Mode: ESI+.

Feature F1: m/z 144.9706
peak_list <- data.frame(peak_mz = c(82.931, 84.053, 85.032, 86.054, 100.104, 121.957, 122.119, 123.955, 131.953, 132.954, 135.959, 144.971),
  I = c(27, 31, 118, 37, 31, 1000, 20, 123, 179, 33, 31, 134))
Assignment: Reads as inorganic or metal-containing ion. Confidence 0.80. RT = 8.8 min

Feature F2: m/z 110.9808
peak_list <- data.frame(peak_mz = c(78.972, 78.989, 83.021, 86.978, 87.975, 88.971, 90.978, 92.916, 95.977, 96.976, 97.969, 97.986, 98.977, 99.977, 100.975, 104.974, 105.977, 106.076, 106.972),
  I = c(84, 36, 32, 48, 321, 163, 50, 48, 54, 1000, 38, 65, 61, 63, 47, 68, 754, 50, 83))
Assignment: Reads as inorganic or metal-containing ion. Confidence 0.80. RT = 5.0 min

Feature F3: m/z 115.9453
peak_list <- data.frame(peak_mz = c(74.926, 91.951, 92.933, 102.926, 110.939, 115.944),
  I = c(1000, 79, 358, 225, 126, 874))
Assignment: Reads as inorganic or metal-containing ion. Confidence 0.80. RT = 7.7 min

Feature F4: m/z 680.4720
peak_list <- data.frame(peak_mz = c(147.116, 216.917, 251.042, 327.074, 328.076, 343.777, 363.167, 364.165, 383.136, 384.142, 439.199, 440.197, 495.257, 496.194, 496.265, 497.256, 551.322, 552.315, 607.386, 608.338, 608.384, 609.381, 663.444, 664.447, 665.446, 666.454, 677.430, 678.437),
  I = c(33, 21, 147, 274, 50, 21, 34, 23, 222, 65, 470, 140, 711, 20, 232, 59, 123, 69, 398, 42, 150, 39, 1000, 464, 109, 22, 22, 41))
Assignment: Candidate ion formulas, none certain: C38H66NO9+, score 0.36. Mass differences fit NH3 to 663.444. RT = 9.9 min

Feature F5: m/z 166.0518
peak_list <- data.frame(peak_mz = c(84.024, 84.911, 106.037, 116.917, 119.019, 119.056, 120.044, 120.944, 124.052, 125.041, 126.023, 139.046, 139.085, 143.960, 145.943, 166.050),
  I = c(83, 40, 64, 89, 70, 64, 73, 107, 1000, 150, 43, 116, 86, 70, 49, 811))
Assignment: Ion formula probably C8H8NO3+. This scan alone may not settle the call. Confidence 0.61. RT = 6.0 min.
Peak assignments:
  120.044: C7H6NO+ (loss of CH2O2)
  166.050: C8H8NO3+ (precursor)

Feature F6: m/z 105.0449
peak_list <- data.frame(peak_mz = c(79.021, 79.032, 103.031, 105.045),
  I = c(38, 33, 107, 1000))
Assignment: Ion formula C6H5N2+; adduct and structure open. This scan alone may not settle the call. RT = 6.5 min

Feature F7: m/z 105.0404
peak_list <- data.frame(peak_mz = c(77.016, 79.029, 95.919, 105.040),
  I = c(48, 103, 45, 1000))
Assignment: Ion formula probably CH5N4O2+. RT = 6.0 min

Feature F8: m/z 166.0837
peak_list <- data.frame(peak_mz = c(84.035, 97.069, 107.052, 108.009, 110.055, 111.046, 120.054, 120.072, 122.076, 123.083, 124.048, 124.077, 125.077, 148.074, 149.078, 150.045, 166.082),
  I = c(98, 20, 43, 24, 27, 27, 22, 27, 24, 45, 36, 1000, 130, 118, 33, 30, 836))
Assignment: Mass differences fit H2O to 148.074. RT = 8.7 min

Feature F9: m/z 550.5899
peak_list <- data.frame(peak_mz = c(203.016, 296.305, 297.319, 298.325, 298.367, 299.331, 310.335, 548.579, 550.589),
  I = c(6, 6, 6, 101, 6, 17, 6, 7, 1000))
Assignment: Candidate ion formulas, none certain: C37H76NO+, score 0.64. Top candidate: [M+H]+ of C37H75NO. RT = 9.0 min

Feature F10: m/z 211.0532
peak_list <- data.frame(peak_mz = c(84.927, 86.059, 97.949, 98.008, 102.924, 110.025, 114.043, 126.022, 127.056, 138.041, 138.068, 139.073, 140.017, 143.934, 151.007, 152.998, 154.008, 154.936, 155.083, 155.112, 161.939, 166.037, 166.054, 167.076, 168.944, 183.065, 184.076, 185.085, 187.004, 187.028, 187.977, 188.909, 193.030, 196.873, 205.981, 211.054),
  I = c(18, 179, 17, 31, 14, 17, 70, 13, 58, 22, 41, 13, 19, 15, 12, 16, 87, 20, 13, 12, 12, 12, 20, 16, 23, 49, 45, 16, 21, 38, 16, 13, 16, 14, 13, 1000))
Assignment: Candidate ion formulas, none certain: C9H11N2O2S+, score 0.65. Top candidate: [M+H]+ of C9H10N2O2S. Assuming C9H11N2O2S+: fragment formulas: 140.017 C6H6NOS+, 127.056 C7H11S+, 86.059 C4H8NO+. RT = 3.8 min

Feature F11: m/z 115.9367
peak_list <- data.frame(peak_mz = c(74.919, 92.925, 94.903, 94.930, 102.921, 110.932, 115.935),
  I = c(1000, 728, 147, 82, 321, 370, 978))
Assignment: Reads as inorganic or metal-containing ion. Confidence 0.80. RT = 6.6 min

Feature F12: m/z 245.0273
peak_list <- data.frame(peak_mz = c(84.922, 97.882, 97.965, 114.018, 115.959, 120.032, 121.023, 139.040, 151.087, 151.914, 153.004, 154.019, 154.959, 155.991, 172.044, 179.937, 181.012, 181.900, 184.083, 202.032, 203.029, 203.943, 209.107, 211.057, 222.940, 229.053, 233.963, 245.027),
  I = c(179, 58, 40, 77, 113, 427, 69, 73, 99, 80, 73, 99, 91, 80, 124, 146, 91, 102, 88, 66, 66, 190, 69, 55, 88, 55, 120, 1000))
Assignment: Mass differences fit CH2O2 + H2O to 181.012. By mass alone: 114.018 C4H4NO3+. RT = 4.1 min

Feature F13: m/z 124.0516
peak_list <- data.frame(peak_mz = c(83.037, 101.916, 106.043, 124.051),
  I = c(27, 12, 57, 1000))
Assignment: Ion formula C5H6N3O+; adduct and structure open. This scan alone may not settle the call. RT = 5.9 min

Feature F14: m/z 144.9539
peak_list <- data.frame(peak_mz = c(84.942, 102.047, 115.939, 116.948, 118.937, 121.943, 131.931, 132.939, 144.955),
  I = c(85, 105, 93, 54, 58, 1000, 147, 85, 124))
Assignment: Reads as inorganic or metal-containing ion. This scan alone may not settle the call. Confidence 0.72. RT = 7.1 min

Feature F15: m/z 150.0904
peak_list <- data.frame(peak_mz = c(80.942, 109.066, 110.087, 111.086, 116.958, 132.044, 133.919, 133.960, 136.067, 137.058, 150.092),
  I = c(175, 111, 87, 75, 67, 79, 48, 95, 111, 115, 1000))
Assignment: Ion formula probably C9H12NO+. This scan alone may not settle the call. RT = 8.9 min

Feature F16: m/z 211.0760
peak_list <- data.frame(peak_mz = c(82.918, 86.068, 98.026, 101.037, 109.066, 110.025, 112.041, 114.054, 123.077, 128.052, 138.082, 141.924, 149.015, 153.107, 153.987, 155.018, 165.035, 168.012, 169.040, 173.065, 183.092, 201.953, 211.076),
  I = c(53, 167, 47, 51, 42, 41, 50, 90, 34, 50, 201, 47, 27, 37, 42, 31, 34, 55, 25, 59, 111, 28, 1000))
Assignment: Mass differences fit C2H6O to 165.035. By mass alone: 109.066 C7H9O+. RT = 5.4 min

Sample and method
Organism listed for the study: Escherichia coli
Mass spectrometer: maXis 4G
Material: culture supernatant
Extract: solid-phase extraction, methanol eluate
Medium: tryptic soy broth
Study: AMG Bloom Attack
Accession: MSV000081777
